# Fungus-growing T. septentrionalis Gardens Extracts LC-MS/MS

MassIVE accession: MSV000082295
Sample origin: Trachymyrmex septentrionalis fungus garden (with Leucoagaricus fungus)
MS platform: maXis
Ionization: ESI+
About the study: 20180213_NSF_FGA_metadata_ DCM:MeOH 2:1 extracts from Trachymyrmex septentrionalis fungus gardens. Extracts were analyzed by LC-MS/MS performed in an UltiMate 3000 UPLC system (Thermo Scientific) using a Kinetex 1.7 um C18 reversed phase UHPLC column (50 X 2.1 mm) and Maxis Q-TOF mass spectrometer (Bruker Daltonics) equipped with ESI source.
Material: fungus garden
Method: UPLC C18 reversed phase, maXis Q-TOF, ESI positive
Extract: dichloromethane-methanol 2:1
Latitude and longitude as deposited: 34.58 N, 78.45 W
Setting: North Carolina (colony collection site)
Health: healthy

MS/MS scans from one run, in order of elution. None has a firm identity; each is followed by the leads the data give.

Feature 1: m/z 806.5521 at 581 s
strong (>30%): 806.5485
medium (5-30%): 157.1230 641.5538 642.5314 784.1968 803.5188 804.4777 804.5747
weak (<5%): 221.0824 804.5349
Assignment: Ion formula probably C42H81NO11P+.

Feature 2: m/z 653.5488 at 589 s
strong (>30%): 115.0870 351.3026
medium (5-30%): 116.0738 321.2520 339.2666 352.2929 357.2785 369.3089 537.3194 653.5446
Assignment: Low-mass fragments fit 115.0870 C5H11N2O+.

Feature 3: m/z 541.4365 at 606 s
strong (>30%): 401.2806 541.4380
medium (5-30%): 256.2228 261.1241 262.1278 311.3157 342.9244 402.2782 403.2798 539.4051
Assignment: Ion formula probably C30H63NaO4P+. Another ion of the same compound would help confirm this. (p = 0.58)
